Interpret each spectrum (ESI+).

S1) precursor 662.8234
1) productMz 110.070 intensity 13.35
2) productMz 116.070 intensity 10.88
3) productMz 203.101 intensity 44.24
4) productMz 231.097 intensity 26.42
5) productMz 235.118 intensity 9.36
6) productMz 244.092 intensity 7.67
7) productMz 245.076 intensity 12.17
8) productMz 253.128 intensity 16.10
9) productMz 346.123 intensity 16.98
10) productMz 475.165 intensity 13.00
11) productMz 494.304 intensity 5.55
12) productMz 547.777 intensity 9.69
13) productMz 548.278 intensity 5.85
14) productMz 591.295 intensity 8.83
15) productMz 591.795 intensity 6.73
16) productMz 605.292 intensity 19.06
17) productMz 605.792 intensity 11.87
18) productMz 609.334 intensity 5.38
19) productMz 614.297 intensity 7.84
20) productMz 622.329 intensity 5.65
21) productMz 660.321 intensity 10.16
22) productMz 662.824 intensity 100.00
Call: Low-mass fragments fit 116.070 C5H10NO2+, 110.070 C5H8N3+. No formula scored well. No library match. tR 235 s.

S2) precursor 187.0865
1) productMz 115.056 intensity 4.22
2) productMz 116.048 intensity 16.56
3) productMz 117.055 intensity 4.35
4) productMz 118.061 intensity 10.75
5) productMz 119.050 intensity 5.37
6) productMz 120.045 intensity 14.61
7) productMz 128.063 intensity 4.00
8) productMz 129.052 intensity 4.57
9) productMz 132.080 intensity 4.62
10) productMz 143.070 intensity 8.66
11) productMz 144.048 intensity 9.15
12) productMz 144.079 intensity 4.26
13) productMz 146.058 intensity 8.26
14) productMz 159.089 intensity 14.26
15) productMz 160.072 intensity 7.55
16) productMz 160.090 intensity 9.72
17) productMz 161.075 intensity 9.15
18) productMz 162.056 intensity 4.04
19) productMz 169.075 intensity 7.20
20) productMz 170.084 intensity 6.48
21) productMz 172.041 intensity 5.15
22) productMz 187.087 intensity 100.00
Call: Composition C11H11N2O+; not identified further. tR 349 s.

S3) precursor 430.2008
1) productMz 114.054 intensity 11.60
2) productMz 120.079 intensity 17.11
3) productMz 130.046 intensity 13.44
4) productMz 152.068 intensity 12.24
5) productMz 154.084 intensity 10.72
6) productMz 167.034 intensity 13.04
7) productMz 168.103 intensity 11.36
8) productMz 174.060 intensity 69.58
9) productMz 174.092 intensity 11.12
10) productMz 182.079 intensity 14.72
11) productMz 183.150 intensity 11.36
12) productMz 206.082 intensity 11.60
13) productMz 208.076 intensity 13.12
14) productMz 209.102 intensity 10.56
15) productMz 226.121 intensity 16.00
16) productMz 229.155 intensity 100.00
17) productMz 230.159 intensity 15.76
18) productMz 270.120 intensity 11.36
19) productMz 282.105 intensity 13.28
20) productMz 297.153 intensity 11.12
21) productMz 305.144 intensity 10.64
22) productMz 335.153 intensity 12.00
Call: Low-mass fragments fit 114.054 C5H8NO2+. No formula scored well. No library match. tR 376 s.

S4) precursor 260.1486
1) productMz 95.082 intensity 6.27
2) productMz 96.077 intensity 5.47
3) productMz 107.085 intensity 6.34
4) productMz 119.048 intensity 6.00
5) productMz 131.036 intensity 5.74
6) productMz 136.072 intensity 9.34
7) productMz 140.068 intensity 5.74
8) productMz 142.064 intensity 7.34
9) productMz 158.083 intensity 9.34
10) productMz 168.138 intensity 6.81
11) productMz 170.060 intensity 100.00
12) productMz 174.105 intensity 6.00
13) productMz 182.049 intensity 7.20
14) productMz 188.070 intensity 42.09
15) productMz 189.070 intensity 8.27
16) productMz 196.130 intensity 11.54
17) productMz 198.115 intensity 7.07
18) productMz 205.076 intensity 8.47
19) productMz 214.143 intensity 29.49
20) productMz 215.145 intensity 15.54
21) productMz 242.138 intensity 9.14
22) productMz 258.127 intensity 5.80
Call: Tentative composition C12H22NO5+. Much of the strong signal is not assigned to this ion. tR 433 s.

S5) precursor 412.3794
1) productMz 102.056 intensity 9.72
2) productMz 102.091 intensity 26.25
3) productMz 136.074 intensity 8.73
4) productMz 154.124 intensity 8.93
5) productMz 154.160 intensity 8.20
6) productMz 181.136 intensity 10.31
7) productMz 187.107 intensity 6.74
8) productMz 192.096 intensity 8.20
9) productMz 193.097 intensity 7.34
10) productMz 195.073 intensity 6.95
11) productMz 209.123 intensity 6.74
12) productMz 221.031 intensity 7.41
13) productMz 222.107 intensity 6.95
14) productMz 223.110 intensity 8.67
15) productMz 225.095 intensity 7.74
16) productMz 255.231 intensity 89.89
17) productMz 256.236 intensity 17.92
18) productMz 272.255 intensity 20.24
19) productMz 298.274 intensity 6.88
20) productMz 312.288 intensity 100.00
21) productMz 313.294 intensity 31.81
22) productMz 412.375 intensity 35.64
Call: Ion C25H50NO3+, likely [M+H]+ of C25H49NO3; structure open. Class: Fatty Acyls. This scan alone may not settle the call. tR 434 s.
Fragment ions: 412.375: C25H50NO3+ precursor; 312.288: C19H38NO2+ loss of C6H12O; 298.274: C18H36NO2+ loss of C7H14O; 255.231: C16H31O2+ loss of C9H19NO; 136.074: C8H10NO+; 102.091: C5H12NO+
Chance of each structure for C25H49NO3 [M+H]+: CCCCCCCCCCCCCC(=O)OCCN1C(C)(C)CC(O)CC1(C)C (in silico), p=0.18; something else, p=0.82

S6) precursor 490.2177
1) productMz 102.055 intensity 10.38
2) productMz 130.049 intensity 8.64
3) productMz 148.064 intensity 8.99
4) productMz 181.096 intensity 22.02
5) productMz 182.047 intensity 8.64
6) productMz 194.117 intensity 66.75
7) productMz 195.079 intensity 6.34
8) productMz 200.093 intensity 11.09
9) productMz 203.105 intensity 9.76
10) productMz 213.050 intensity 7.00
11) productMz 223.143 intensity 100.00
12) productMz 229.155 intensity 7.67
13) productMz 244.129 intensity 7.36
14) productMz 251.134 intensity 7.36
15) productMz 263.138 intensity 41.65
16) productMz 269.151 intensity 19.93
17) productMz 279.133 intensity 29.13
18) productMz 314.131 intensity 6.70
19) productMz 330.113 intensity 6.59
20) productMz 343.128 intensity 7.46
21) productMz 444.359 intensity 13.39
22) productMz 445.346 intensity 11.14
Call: Tentative composition C24H32N3O8+. tR 438 s.
Fragment ions: 343.128: C18H19N2O5+ loss of C6H13NO3; 279.133: C14H19N2O4+; 269.151: C16H19N3O+•; 263.138: C14H19N2O3+; 223.143: C12H19N2O2+; 213.050: C8H9N2O5+; 203.105: C13H15O2+; 200.093: C12H12N2O+•; 195.079: C14H11O+; 194.117: C11H16NO2+; 181.096: C9H13N2O2+; 130.049: C5H8NO3+; 102.055: C4H8NO2+

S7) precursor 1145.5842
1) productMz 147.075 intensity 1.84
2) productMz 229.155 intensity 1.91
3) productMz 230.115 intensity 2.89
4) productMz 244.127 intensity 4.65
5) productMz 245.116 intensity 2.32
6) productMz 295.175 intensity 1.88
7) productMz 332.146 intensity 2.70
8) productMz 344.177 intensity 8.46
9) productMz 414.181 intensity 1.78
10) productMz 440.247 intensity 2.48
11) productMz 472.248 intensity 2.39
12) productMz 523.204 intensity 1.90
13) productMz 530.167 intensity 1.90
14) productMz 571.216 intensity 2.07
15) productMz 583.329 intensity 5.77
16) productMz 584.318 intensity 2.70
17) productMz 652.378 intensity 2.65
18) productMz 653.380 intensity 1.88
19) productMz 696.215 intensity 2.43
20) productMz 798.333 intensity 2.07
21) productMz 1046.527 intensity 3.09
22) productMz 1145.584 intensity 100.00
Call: Low-mass fragments fit 147.075 C5H11N2O3+. No formula scored well. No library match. tR 449 s.

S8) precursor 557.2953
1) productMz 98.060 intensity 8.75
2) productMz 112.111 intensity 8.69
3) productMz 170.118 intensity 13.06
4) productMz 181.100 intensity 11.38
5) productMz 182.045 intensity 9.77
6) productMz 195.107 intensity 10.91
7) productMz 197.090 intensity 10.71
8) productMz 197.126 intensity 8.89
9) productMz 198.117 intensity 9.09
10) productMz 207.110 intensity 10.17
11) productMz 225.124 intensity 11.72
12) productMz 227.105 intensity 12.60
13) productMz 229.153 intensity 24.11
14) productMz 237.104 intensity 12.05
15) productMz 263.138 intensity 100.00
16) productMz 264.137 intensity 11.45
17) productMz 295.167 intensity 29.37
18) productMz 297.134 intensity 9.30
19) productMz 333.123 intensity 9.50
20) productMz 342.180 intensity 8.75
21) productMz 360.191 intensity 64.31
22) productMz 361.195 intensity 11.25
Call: Low-mass fragments fit 112.111 C7H14N+, 98.060 C5H8NO+. No formula scored well. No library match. tR 449 s.

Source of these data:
MS platform: maXis
Sample metadata: medium: BHI broth, anaerobic; run type: medium control; extract: methanol-water (4:1); time: day 10
Data set: C.acnes and S.aureus BHI coculture
